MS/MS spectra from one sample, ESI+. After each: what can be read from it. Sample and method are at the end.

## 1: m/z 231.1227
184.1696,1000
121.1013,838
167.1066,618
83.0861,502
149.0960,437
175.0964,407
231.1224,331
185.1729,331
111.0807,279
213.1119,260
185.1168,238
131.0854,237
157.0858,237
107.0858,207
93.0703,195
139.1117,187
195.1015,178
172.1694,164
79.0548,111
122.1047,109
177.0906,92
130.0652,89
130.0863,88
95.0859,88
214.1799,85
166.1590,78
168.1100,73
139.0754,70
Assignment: Ion C11H19O5+, likely [M+H]+ of C11H18O5; structure open. Confidence 0.78. Observed at 134 s.
Fragment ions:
79.0548 C6H7+ (C5H12O5 lost)
83.0861 C6H11+ (C5H8O5 lost)
93.0703 C7H9+ (C4H10O5 lost)
95.0859 C7H11+ (C4H8O5 lost)
107.0858 C8H11+ (C3H8O5 lost)
111.0807 C7H11O+ (C4H8O4 lost)
131.0854 C10H11+ (CH8O5 lost)
139.0754 C8H11O2+ (C3H8O3 lost)
139.1117 C9H15O+ (C2H4O4 lost)
149.0960 C10H13O+ (CH6O4 lost)
157.0858 C8H13O3+ (C3H6O2 lost)
167.1066 C10H15O2+ (CH2O2 + H2O lost)
175.0964 C8H15O4+ (C3H4O lost)
177.0906 C11H13O2+ (3 H2O lost)
185.1168 C10H17O3+ (CH2O2 lost)
195.1015 C11H15O3+ (2 H2O lost)
213.1119 C11H17O4+ (H2O lost)
231.1224 C11H19O5+ precursor
Structure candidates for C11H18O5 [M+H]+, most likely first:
8-(oxiran-2-ylmethoxy)-8-oxooctanoic acid, O=C(O)CCCCCCC(=O)OCC1CO1 (0.23)
something else (0.77)

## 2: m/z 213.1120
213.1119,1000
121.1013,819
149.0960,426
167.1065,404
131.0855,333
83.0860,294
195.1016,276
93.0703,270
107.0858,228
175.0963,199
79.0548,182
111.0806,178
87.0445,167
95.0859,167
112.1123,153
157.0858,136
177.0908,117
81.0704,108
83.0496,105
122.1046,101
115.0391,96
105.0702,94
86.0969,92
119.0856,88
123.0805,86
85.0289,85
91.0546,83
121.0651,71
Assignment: Precursor loses H2O to 195.1016, 2 H2O to 177.0908, CH2O2 to 167.1065, CH2O2 + H2O to 149.0960. By mass alone: 123.0805 C8H11O+, 121.0651 C8H9O+, 119.0856 C9H11+, 115.0391 C5H7O3+, 111.0806 C7H11O+, 107.0858 C8H11+, 105.0702 C8H9+, 95.0859 C7H11+, 93.0703 C7H9+, 91.0546 C7H7+, 87.0445 C4H7O2+, 85.0289 C4H5O2+, 83.0860 C6H11+, 83.0496 C5H7O+, 81.0704 C6H9+, 79.0548 C6H7+. Formula: undetermined. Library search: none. Observed at 133 s.

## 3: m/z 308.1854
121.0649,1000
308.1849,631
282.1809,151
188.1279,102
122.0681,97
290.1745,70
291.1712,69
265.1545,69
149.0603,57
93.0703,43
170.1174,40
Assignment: Ion C17H26NO4+, likely [M+H]+ of C17H25NO4; structure open. Confidence 0.89. Observed at 132 s.
Fragment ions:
93.0703 C7H9+
121.0649 C8H9O+ (C9H17NO3 lost)
149.0603 C9H9O2+ (C8H17NO2 lost)
170.1174 C9H16NO2+ (C8H10O2 lost)
188.1279 C9H18NO3+ (C8H8O lost)
290.1745 C17H24NO3+ (H2O lost)
308.1849 C17H26NO4+ precursor

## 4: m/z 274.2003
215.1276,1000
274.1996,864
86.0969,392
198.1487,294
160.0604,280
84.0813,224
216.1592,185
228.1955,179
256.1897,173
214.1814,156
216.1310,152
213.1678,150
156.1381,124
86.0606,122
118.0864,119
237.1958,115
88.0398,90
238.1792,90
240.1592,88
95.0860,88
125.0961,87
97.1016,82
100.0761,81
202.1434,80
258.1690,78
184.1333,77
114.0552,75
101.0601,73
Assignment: Precursor loses H2O to 256.1897, CH2O2 to 228.1955, C3H9N to 215.1276. Formula candidates: C14H28NO4+, score 0.86. Top candidate: [M+H]+ of C14H27NO4. If C14H28NO4+: main product ions: 240.1592 C13H22NO3+, 228.1955 C13H26NO2+, 216.1592 C11H22NO3+, 215.1276 C11H19O4+, 214.1814 C12H24NO2+, 202.1434 C10H20NO3+, 198.1487 C11H20NO2+, 184.1333 C10H18NO2+, 160.0604 C6H10NO4+, 156.1381 C9H18NO+, 118.0864 C5H12NO2+, 114.0552 C5H8NO2+, 101.0601 C5H9O2+, 100.0761 C5H10NO+, 97.1016 C7H13+, 95.0860 C7H11+, 88.0398 C3H6NO2+, 86.0969 C5H12N+, 86.0606 C4H8NO+, 84.0813 C5H10N+. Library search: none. Observed at 134 s.

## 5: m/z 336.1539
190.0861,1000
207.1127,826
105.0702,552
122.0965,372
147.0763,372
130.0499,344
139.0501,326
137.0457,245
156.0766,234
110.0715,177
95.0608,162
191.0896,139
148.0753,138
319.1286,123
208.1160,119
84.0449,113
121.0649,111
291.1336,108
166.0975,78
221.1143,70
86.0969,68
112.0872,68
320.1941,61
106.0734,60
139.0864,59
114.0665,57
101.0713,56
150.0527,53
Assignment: Precursor loses NH3 to 319.1286, CH3NO to 291.1336, C5H7NO3 to 207.1127. Formula candidates: C16H22N3O5+, score 0.83. Top candidate: [M+H]+ of C16H21N3O5. If C16H22N3O5+: fragments: 319.1286 C16H19N2O5+, 291.1336 C15H19N2O4+, 221.1143 C8H17N2O5+, 207.1127 C11H15N2O2+, 190.0861 C11H12NO2+, 166.0975 C8H12N3O+, 156.0766 C6H10N3O2+, 148.0753 C9H10NO+, 147.0763 C5H11N2O3+, 139.0864 C7H11N2O+, 139.0501 C6H7N2O2+, 130.0499 C5H8NO3+, 122.0965 C8H12N+, 121.0649 C8H9O+, 114.0665 C4H8N3O+, 112.0872 C5H10N3+, 110.0715 C5H8N3+, 105.0702 C8H9+, 101.0713 C4H9N2O+, 95.0608 C5H7N2+, 86.0969 C5H12N+, 84.0449 C4H6NO+. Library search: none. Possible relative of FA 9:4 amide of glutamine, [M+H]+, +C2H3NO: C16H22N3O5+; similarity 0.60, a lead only. Observed at 135 s.

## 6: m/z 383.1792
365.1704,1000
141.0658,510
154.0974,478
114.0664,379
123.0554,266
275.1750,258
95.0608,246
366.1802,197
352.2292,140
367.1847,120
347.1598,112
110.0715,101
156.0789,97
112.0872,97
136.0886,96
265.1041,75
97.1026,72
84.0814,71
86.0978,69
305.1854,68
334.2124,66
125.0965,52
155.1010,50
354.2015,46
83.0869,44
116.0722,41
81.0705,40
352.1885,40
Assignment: Precursor loses H2O to 365.1704, 2 H2O to 347.1598. By mass alone: 154.0974 C7H12N3O+, 141.0658 C6H9N2O2+, 123.0554 C6H7N2O+, 114.0664 C4H8N3O+, 112.0872 C5H10N3+, 110.0715 C5H8N3+, 95.0608 C5H7N2+, 84.0814 C5H10N+. Formula candidates: C16H28N2NaO7+, score 0.11. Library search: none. Observed at 133 s.

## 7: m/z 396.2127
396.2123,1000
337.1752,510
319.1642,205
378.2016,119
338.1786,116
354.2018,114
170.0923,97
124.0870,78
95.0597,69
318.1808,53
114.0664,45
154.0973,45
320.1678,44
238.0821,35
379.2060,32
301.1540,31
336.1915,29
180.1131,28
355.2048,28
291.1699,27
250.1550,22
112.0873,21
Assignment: Precursor loses C2H2O to 354.2018. By mass alone: 170.0923 C7H12N3O2+, 154.0973 C7H12N3O+, 124.0870 C6H10N3+, 114.0664 C4H8N3O+. Formula: undetermined. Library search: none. Observed at 134 s.

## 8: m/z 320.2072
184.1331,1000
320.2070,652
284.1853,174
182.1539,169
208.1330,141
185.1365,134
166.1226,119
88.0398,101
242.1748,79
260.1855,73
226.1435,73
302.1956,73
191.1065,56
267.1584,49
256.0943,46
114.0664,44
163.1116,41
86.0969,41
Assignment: Ion C15H30NO6+, likely [M+H]+ of C15H29NO6; structure open. Confidence 0.83. Observed at 134 s.
Fragment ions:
86.0969 C5H12N+
88.0398 C3H6NO2+
163.1116 C11H15O+ (C4H15NO5 lost)
166.1226 C10H16NO+ (C5H14O5 lost)
182.1539 C11H20NO+ (C4H10O5 lost)
184.1331 C10H18NO2+ (C5H12O4 lost)
191.1065 C12H15O2+ (C3H15NO4 lost)
208.1330 C12H18NO2+ (C3H12O4 lost)
226.1435 C12H20NO3+ (C3H10O3 lost)
242.1748 C13H24NO3+ (C2H6O3 lost)
260.1855 C13H26NO4+ (C2H4O2 lost)
284.1853 C15H26NO4+ (2 H2O lost)
302.1956 C15H28NO5+ (H2O lost)
320.2070 C15H30NO6+ precursor

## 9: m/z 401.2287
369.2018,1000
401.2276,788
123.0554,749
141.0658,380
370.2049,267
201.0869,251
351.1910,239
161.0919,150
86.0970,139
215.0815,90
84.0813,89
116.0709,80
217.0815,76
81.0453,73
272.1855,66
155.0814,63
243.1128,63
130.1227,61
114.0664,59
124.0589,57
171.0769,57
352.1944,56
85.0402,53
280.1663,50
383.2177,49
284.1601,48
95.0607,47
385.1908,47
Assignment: Tentative composition C19H33N2O7+. This ion alone may not settle the call. Confidence 0.87. Observed at 133 s.
Fragment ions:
81.0453 C4H5N2+
84.0813 C5H10N+
85.0402 C3H5N2O+
86.0970 C5H12N+
95.0607 C5H7N2+
116.0709 C5H10NO2+
123.0554 C6H7N2O+
130.1227 C7H16NO+
141.0658 C6H9N2O2+
155.0814 C7H11N2O2+
161.0919 C6H13N2O3+
171.0769 C7H11N2O3+
201.0869 C8H13N2O4+
215.0815 C12H11N2O2+ (C7H22O5 lost)
217.0815 C8H13N2O5+ (C11H20O2 lost)
272.1855 C14H26NO4+ (C5H7NO3 lost)
351.1910 C18H27N2O5+ (CH6O2 lost)
369.2018 C18H29N2O6+ (CH4O lost)
383.2177 C19H31N2O6+ (H2O lost)
401.2276 C19H33N2O7+ precursor

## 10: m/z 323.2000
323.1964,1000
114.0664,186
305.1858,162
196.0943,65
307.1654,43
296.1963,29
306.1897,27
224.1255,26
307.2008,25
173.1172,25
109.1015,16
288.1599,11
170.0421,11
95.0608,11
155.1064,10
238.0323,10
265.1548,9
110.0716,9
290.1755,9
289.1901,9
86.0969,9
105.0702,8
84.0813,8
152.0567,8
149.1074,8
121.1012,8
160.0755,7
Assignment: By mass alone: 114.0664 C4H8N3O+, 109.1015 C8H13+, 95.0608 C5H7N2+. Formula: undetermined. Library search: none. Observed at 135 s.

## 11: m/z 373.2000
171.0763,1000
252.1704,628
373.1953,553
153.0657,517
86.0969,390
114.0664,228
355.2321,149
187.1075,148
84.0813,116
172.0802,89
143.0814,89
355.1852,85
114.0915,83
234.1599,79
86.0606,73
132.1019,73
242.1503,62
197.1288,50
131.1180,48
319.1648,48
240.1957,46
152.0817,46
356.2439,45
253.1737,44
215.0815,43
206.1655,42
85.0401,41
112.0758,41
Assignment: By mass alone: 171.0763 C7H11N2O3+, 143.0814 C6H11N2O2+, 132.1019 C6H14NO2+, 114.0915 C6H12NO+, 114.0664 C4H8N3O+, 86.0969 C5H12N+, 86.0606 C4H8NO+, 84.0813 C5H10N+. Possible markers: 86.0969 (leucine or isoleucine immonium). Formula: undetermined. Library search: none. Observed at 131 s.

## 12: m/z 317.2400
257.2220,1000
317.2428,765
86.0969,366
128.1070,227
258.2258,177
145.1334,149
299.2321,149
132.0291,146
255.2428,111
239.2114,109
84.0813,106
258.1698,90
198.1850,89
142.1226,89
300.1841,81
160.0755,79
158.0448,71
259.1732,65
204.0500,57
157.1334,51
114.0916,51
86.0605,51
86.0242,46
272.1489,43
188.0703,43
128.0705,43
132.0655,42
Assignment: By mass alone: 114.0916 C6H12NO+, 86.0969 C5H12N+, 86.0605 C4H8NO+, 84.0813 C5H10N+. Possible markers: 86.0969 (leucine or isoleucine immonium). Formula: undetermined. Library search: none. Observed at 133 s.

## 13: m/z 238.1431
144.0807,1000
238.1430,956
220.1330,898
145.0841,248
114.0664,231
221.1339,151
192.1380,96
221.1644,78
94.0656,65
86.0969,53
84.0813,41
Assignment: Ion C13H20NO3+, likely [M+H]+ of C13H19NO3; structure open. Confidence 0.87. Observed at 132 s.
Fragment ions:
84.0813 C5H10N+ (C8H10O3 lost)
86.0969 C5H12N+ (C8H8O3 lost)
94.0656 C6H8N+ (C7H12O3 lost)
144.0807 C10H10N+ (C3H10O3 lost)
192.1380 C12H18NO+ (CH2O2 lost)
220.1330 C13H18NO2+ (H2O lost)
238.1430 C13H20NO3+ precursor

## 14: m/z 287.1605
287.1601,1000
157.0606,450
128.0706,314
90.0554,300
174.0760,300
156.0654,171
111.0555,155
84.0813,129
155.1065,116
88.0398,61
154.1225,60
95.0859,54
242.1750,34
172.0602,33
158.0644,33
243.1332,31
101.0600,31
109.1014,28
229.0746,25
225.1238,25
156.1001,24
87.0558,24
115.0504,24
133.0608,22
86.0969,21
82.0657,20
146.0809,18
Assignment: Precursor loses C8H13NO5 to 84.0813. By mass alone: 157.0606 C6H9N2O3+, 128.0706 C6H10NO2+, 115.0504 C4H7N2O2+, 111.0555 C5H7N2O+, 109.1014 C8H13+, 101.0600 C5H9O2+, 95.0859 C7H11+, 90.0554 C3H8NO2+, 88.0398 C3H6NO2+, 87.0558 C3H7N2O+, 84.0813 C5H10N+. Possible markers: 84.0813 (lysine or pipecolate immonium). Formula: undetermined. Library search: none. Observed at 135 s.

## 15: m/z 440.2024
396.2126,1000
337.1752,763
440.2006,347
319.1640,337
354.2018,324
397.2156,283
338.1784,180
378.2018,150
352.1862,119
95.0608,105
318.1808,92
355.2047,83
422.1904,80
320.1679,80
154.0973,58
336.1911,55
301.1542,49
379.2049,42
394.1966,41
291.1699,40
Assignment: Precursor loses CO2 to 396.2126, C3H2O3 to 354.2018. By mass alone: 154.0973 C7H12N3O+, 95.0608 C5H7N2+. Formula: undetermined. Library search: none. Observed at 132 s.

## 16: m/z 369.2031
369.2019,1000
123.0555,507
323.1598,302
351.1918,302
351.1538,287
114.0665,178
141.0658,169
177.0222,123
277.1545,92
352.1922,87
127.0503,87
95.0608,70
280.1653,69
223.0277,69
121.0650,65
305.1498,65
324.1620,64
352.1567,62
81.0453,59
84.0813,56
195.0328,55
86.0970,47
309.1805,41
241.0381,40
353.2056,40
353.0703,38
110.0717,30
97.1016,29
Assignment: By mass alone: 141.0658 C6H9N2O2+, 127.0503 C5H7N2O2+, 123.0555 C6H7N2O+, 121.0650 C8H9O+, 114.0665 C4H8N3O+, 110.0717 C5H8N3+, 97.1016 C7H13+, 95.0608 C5H7N2+, 86.0970 C5H12N+, 84.0813 C5H10N+, 81.0453 C4H5N2+. Formula: undetermined. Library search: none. Observed at 130 s.

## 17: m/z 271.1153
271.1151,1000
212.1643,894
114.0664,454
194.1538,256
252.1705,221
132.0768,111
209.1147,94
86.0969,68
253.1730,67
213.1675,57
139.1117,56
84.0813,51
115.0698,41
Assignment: The ion is C11H20NaO6+. This ion alone may not settle the call. Observed at 134 s.

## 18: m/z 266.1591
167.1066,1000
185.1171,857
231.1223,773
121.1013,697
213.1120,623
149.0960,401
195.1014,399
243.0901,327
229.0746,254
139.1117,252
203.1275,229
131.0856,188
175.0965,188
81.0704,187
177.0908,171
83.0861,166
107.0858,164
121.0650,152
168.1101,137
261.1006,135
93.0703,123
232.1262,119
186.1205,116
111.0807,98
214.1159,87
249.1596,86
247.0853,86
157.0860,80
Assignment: Tentatively 2,3-dihydroxyundecanedioic acid, O=C(O)CCCCCCCC(O)C(O)C(=O)O or a related isomer (C11H20O6, [M+NH4]+). Confidence 0.50. Observed at 134 s.
Fragment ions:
81.0704 C6H9+ (C5H15NO6 lost)
83.0861 C6H11+ (C5H13NO6 lost)
93.0703 C7H9+ (C4H15NO6 lost)
107.0858 C8H11+ (C3H13NO6 lost)
111.0807 C7H11O+ (C4H13NO5 lost)
121.0650 C8H9O+ (C3H15NO5 lost)
131.0856 C10H11+ (CH13NO6 lost)
139.1117 C9H15O+ (C2H9NO5 lost)
149.0960 C10H13O+ (CH11NO5 lost)
157.0860 C8H13O3+ (C3H11NO3 lost)
167.1066 C10H15O2+ (CH9NO4 lost)
175.0965 C8H15O4+ (C3H9NO2 lost)
177.0908 C11H13O2+ (H11NO4 lost)
185.1171 C10H17O3+ (CH7NO3 lost)
195.1014 C11H15O3+ (H9NO3 lost)
203.1275 C10H19O4+ (CH5NO2 lost)
213.1120 C11H17O4+ (2 H2O + NH3 lost)
231.1223 C11H19O5+ (H2O + NH3 lost)
Structure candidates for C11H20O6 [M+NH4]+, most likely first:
2,3-dihydroxyundecanedioic acid, O=C(O)CCCCCCCC(O)C(O)C(=O)O (0.23)
something else (0.77)

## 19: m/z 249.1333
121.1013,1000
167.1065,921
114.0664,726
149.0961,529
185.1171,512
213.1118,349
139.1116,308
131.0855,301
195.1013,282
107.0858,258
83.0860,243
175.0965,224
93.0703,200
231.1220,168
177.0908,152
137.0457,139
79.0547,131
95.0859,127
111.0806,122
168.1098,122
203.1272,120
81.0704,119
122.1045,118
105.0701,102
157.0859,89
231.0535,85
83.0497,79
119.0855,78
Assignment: Ion C11H21O6+, likely [M+H]+ of C11H20O6; structure open. Confidence 0.77. Observed at 135 s.
Fragment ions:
79.0547 C6H7+ (C5H14O6 lost)
81.0704 C6H9+ (C5H12O6 lost)
83.0497 C5H7O+ (C6H14O5 lost)
83.0860 C6H11+ (C5H10O6 lost)
93.0703 C7H9+ (C4H12O6 lost)
95.0859 C7H11+ (C4H10O6 lost)
105.0701 C8H9+ (C3H12O6 lost)
107.0858 C8H11+ (C3H10O6 lost)
111.0806 C7H11O+ (C4H10O5 lost)
119.0855 C9H11+ (C2H10O6 lost)
131.0855 C10H11+ (CH10O6 lost)
139.1116 C9H15O+ (C2H6O5 lost)
149.0961 C10H13O+ (CH8O5 lost)
157.0859 C8H13O3+ (C3H8O3 lost)
167.1065 C10H15O2+ (CH6O4 lost)
175.0965 C8H15O4+ (C3H6O2 lost)
177.0908 C11H13O2+ (H8O4 lost)
185.1171 C10H17O3+ (CH2O2 + H2O lost)
195.1013 C11H15O3+ (3 H2O lost)
203.1272 C10H19O4+ (CH2O2 lost)
213.1118 C11H17O4+ (2 H2O lost)
Structure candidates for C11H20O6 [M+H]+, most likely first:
2,3-dihydroxyundecanedioic acid, O=C(O)CCCCCCCC(O)C(O)C(=O)O (0.40)
something else (0.60)

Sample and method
Source given for the study: Homo sapiens
MS platform: Q Exactive
Preparation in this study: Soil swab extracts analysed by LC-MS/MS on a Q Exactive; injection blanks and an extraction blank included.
Health: post rupture
Setting: pine forest
Time: 14 days since placement
Material: soil beneath corpse left hip
Treatment: corpse decomposition
Dataset: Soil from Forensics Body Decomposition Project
Tags: Corpse, Swab, Decomposition
